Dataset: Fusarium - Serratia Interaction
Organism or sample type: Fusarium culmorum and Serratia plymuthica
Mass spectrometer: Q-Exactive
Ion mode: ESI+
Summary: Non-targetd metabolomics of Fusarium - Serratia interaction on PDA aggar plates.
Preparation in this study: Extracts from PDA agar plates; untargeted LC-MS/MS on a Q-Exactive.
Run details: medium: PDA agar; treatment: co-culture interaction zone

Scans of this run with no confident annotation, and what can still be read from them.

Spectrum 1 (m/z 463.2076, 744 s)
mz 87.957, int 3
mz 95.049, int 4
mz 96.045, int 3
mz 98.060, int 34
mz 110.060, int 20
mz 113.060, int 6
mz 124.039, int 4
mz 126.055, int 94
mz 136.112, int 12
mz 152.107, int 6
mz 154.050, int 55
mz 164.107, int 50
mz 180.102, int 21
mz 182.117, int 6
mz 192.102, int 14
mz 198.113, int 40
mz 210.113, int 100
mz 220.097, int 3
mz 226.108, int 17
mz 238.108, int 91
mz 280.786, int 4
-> Tentative composition C23H31N2O8+.
Peak formulas, by exact mass: m/z 95.049 C6H7O+; m/z 98.060 C5H8NO+; m/z 110.060 C6H8NO+; m/z 113.060 C6H9O2+; m/z 124.039 C6H6NO2+; m/z 126.055 C6H8NO2+; m/z 136.112 C9H14N+; m/z 152.107 C9H14NO+; m/z 154.050 C7H8NO3+; m/z 164.107 C10H14NO+; m/z 180.102 C10H14NO2+; m/z 182.117 C10H16NO2+; m/z 192.102 C11H14NO2+; m/z 198.113 C10H16NO3+; m/z 210.113 C11H16NO3+; m/z 226.108 C11H16NO4+; m/z 238.108 C12H16NO4+

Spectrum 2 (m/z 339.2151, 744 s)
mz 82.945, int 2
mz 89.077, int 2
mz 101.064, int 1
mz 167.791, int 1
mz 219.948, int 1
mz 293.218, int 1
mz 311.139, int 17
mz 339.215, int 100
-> Ion formula C17H32NaO5+; adduct and structure open. Another ion of the same compound would help confirm this.

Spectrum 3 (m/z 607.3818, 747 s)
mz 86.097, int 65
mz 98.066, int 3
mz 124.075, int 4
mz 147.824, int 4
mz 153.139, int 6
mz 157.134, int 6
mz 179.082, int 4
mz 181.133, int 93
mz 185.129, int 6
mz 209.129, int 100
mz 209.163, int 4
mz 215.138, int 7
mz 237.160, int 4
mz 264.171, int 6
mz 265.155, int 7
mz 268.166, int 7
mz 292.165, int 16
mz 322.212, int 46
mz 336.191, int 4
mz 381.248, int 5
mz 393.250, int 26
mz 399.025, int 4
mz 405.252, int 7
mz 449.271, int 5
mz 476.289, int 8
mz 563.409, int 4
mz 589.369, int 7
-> C30H51N6O7+; most likely C30H50N6O7 as [M+H]+. No structure assigned. Likely class: Carboxylic acids and derivatives.
Peak formulas, by exact mass: m/z 86.097 C5H12N+; m/z 153.139 C9H17N2+; m/z 157.134 C8H17N2O+; m/z 179.082 C9H11N2O2+; m/z 181.133 C10H17N2O+; m/z 185.129 C9H17N2O2+; m/z 209.129 C11H17N2O2+; m/z 215.138 C10H19N2O3+; m/z 264.171 C14H22N3O2+; m/z 265.155 C14H21N2O3+; m/z 268.166 C13H22N3O3+; m/z 292.165 C15H22N3O3+; m/z 322.212 C17H28N3O3+; m/z 393.250 C20H33N4O4+; m/z 589.369 C30H49N6O6+ (H2O lost)

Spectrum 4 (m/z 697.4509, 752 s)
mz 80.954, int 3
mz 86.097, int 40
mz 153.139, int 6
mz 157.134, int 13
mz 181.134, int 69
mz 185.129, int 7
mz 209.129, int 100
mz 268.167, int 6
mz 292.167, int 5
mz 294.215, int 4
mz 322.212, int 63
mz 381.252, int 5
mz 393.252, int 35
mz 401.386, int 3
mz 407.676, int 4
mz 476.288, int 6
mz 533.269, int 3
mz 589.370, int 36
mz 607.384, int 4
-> By mass alone: 153.139 C9H17N2+, 86.097 C5H12N+. Often a marker: 86.097 (leucine or isoleucine immonium); isomers are possible. Formula: undetermined. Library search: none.

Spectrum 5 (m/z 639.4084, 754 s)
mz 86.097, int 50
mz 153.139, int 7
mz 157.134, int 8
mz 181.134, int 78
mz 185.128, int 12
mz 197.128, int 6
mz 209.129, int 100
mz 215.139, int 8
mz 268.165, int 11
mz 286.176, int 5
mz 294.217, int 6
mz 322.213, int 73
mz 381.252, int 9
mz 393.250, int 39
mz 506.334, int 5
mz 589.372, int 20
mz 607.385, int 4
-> Tentative composition C31H55N6O8+.
Peak formulas, by exact mass: m/z 86.097 C5H12N+; m/z 153.139 C9H17N2+; m/z 157.134 C8H17N2O+; m/z 181.134 C10H17N2O+; m/z 185.128 C9H17N2O2+; m/z 197.128 C10H17N2O2+; m/z 209.129 C11H17N2O2+; m/z 215.139 C10H19N2O3+; m/z 268.165 C13H22N3O3+; m/z 286.176 C13H24N3O4+; m/z 294.217 C16H28N3O2+; m/z 322.213 C17H28N3O3+; m/z 506.334 C26H44N5O5+ (C5H11NO3 lost); m/z 589.372 C30H49N6O6+ (CH6O2 lost); m/z 607.385 C30H51N6O7+ (CH4O lost)

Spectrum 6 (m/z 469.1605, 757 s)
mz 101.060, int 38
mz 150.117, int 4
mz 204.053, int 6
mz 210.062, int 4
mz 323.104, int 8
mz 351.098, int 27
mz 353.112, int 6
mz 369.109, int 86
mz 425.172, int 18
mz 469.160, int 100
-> Mass differences fit CO2 to 425.172. Ranked ion formulas (unconfirmed): C24H25N2O8+, score 0.18. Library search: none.

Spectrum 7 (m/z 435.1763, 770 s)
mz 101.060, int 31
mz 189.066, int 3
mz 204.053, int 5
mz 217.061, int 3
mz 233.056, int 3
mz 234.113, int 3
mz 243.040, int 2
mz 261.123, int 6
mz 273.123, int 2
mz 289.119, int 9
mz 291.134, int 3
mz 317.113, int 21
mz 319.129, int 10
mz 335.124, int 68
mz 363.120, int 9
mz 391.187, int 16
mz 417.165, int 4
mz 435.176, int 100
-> C21H27N2O8+; most likely C21H26N2O8 as [M+H]+. No structure assigned.
Peak formulas, by exact mass: m/z 101.060 C5H9O2+; m/z 189.066 C10H9N2O2+; m/z 217.061 C11H9N2O3+; m/z 234.113 C13H16NO3+; m/z 261.123 C14H17N2O3+ (C7H10O5 lost); m/z 289.119 C15H17N2O4+ (C6H10O4 lost); m/z 291.134 C15H19N2O4+ (C6H8O4 lost); m/z 317.113 C16H17N2O5+ (C5H10O3 lost); m/z 319.129 C16H19N2O5+ (C5H8O3 lost); m/z 335.124 C16H19N2O6+ (C5H8O2 lost); m/z 363.120 C17H19N2O7+ (C4H8O lost); m/z 391.187 C20H27N2O6+ (CO2 lost); m/z 417.165 C21H25N2O7+ (H2O lost); m/z 435.176 C21H27N2O8+ (precursor)

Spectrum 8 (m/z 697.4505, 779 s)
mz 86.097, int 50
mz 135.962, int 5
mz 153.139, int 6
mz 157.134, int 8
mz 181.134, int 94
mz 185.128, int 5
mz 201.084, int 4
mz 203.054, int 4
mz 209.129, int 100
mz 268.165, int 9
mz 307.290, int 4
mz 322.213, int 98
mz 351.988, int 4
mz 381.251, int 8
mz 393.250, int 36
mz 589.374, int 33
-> By mass alone: 153.139 C9H17N2+, 86.097 C5H12N+. Often a marker: 86.097 (leucine or isoleucine immonium); isomers are possible. Formula: undetermined. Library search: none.
